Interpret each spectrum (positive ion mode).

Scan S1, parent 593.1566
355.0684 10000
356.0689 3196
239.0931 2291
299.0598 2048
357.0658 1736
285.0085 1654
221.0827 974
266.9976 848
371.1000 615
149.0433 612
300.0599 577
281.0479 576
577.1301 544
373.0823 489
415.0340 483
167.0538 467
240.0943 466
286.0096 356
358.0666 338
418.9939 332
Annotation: Likely siloxane background ion. RT 12.7 min.

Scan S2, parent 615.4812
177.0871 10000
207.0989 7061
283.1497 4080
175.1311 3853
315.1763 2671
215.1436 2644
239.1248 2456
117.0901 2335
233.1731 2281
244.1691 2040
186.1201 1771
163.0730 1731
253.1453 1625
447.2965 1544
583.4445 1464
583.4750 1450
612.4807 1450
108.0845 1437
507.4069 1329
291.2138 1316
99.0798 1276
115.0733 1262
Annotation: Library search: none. No confident formula. Low-mass fragments fit 117.0901 C6H13O2+, 99.0798 C6H11O+. RT 12.5 min.

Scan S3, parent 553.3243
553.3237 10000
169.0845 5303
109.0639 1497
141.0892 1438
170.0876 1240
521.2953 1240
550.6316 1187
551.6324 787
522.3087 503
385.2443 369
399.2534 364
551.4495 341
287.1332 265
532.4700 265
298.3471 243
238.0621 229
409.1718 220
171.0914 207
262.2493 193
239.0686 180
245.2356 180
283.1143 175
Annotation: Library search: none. No confident formula. Precursor loses CH4O to 521.2953. Low-mass fragments fit 109.0639 C7H9O+. RT 12.4 min.

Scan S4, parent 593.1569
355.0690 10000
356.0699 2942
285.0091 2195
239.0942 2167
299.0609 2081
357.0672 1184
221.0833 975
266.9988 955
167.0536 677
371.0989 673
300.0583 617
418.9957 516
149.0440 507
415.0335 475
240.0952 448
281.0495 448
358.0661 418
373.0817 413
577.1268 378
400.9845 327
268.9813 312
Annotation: Likely siloxane background ion. RT 12.7 min.

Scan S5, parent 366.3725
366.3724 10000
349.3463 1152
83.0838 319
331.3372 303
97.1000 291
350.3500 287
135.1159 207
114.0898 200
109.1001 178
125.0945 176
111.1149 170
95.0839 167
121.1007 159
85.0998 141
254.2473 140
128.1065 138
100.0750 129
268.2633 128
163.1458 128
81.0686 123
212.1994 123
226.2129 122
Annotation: Ion formula C24H48NO+; adduct and structure open. RT 12.4 min.

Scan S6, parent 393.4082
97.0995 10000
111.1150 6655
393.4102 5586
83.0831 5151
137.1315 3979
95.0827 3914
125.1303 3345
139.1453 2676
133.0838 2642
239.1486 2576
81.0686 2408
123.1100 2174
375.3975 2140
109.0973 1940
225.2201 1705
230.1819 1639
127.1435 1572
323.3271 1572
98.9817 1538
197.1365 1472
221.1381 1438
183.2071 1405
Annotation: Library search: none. No confident formula. Low-mass fragments fit 137.1315 C10H17+, 81.0686 C6H9+. RT 12.5 min.

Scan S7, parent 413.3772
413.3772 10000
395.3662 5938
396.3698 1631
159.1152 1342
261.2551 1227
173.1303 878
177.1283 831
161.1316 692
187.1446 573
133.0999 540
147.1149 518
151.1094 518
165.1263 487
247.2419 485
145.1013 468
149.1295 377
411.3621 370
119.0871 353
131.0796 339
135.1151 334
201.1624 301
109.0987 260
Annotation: Ion formula C29H49O+; adduct and structure open. A better scan would help confirm this. RT 12.7 min.
Peak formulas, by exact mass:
413.3772 C29H49O+ precursor
395.3662 C29H47+ loss of H2O
261.2551 C19H33+
201.1624 C15H21+
173.1303 C13H17+
165.1263 C11H17O+
161.1316 C12H17+
159.1152 C12H15+
147.1149 C11H15+
135.1151 C10H15+
133.0999 C10H13+
Structure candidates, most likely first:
Ikshusterol, CCC(CCC(C)C1CCC2C3C(O)C=C4CC(O)CCC4(C)C3CCC12C)C(C)C as [M+H-H2O]+ 0.15
C=C(C)C(CC)CCC(C)C1CCC2C3CC=C4CCCC(O)C4(C)C3CCC12C as [M+H]+ 0.05
other 0.80

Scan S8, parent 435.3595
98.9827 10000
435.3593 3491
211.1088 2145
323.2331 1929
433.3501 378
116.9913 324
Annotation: Tentatively Tris(2-ethylhexyl)phosphate, CCCCC(CC)COP(=O)(OCC(CC)CCCC)OCC(CC)CCCC (C24H51O4P, [M+H]+). Likely class: Organic phosphoric acids and derivatives. RT 12.5 min.
Peak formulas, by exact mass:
435.3593 C24H52O4P+ precursor
323.2331 C16H36O4P+
211.1088 C8H20O4P+
98.9827 H4O4P+
Structure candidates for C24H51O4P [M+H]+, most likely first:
Tris(2-ethylhexyl)phosphate, CCCCC(CC)COP(=O)(OCC(CC)CCCC)OCC(CC)CCCC 0.55
trioctyl phosphate, CCCCCCCCOP(=O)(OCCCCCCCC)OCCCCCCCC 0.08
trioctan-3-yl phosphate, CCCCCC(CC)OP(=O)(OC(CC)CCCCC)OC(CC)CCCCC 0.04
tris(5-methylheptyl) phosphate, CCC(C)CCCCOP(=O)(OCCCCC(C)CC)OCCCCC(C)CC 0.03
other 0.30

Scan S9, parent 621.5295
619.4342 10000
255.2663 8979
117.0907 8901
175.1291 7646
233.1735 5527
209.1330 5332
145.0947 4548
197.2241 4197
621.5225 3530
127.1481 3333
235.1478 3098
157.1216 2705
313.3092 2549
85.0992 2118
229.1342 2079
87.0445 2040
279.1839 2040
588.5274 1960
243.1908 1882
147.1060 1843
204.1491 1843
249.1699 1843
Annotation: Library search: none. No confident formula. Low-mass fragments fit 157.1216 C9H17O2+, 117.0907 C6H13O2+. RT 12.4 min.

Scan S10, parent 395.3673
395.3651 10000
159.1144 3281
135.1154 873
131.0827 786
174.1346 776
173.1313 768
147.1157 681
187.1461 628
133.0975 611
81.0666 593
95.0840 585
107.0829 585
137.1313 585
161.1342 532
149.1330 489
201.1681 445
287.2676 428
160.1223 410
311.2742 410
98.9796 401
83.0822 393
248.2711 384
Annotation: Ion formula probably C29H47+. RT 12.7 min.

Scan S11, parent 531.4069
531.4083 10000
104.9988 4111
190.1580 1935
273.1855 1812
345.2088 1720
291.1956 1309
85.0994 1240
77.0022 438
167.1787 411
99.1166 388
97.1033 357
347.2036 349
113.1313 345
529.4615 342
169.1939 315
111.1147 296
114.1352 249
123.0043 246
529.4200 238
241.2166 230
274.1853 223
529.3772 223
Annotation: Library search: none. No confident formula. Low-mass fragments fit 169.1939 C12H25+, 167.1787 C12H23+, 113.1313 C8H17+, 99.1166 C7H15+. RT 12.6 min.

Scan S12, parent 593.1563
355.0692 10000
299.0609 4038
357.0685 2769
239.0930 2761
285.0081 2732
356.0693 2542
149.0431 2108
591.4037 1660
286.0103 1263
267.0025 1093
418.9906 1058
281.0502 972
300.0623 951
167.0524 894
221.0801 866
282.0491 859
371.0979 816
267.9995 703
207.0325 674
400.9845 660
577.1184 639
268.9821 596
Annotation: Likely siloxane background ion. RT 12.6 min.

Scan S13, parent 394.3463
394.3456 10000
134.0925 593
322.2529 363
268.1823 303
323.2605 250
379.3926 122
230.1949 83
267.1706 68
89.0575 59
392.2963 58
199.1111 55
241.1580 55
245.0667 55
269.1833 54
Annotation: Ion formula C28H44N+; adduct and structure open. A better scan would help confirm this. RT 12.4 min.

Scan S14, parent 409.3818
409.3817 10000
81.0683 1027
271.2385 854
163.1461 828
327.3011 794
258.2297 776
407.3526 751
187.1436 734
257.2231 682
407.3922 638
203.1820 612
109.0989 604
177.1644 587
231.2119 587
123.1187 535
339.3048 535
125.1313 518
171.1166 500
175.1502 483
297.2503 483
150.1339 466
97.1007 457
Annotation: Ion formula probably C30H49+. RT 12.5 min.

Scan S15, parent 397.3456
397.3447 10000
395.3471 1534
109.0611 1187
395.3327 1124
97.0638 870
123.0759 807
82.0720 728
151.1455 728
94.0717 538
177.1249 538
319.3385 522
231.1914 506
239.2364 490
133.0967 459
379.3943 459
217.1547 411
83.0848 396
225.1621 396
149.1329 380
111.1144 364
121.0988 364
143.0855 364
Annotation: Ion formula probably C28H45O+. RT 12.5 min.

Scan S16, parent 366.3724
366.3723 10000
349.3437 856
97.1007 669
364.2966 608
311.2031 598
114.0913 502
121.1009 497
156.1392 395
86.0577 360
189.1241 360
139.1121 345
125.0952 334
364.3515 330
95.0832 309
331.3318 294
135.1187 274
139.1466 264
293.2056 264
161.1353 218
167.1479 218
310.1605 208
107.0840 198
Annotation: Likely the lipid FA 24:1 amide (C24H47NO, [M+H]+). RT 12.3 min.

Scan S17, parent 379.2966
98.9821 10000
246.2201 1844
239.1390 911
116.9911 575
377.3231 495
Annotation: Ion formula C20H44O4P+; adduct and structure open. A better scan would help confirm this. Much of the strong signal is not assigned to this ion. RT 12.5 min.

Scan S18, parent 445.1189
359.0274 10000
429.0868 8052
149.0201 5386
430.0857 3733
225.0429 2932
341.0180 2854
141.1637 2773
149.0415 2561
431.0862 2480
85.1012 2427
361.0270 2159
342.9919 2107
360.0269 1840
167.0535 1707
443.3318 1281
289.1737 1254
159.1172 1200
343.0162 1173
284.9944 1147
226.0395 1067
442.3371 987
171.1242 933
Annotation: Likely siloxane background ion. A better scan would help confirm this. RT 12.4 min.

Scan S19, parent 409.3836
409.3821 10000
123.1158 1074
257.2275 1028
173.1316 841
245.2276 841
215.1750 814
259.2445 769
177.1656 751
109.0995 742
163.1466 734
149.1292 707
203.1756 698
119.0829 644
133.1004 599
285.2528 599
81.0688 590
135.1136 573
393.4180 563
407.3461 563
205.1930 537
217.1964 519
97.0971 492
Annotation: The ion at 205.1930 would be the monomer if this is a proton-bound dimer. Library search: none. No confident formula. Low-mass fragments fit 173.1316 C13H17+, 163.1466 C12H19+, 133.1004 C10H13+, 123.1158 C9H15+, 81.0688 C6H9+. RT 12.5 min.

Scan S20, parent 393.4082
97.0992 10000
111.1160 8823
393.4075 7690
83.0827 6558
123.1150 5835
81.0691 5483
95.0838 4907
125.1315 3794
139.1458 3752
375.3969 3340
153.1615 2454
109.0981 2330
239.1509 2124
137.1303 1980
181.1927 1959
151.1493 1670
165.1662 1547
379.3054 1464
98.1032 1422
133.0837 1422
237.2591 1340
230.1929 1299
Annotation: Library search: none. No confident formula. Precursor loses H2O to 375.3969. Low-mass fragments fit 125.1315 C9H17+, 111.1160 C8H15+, 81.0691 C6H9+. RT 12.5 min.

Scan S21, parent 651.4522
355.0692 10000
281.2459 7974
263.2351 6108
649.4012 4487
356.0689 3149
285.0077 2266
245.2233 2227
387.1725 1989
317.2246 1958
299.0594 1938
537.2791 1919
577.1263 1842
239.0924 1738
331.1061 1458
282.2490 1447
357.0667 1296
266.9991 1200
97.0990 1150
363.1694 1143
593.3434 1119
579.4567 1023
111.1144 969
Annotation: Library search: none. No confident formula. RT 12.6 min.

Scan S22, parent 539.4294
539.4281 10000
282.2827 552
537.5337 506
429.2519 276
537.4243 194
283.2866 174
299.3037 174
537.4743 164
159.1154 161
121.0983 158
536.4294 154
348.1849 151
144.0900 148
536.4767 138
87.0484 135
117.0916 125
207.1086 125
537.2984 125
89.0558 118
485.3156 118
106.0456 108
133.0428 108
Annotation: Ion formula probably C32H59O6+. The call may need more than this one scan. RT 12.5 min.

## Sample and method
Species named by the depositors: Sediment community
MS platform: maXis
Study design: Standards and controls accompanying a study of the metabolome of Belizean sediment. The runs include pure compound standards, a resin blank and sediment extracts made with different solvents.
Run details: method: maXis; material: sediment extract; extract: ethyl acetate
Project: Standards and Controls Relating to Belizean Sediment Metabolome Analysis
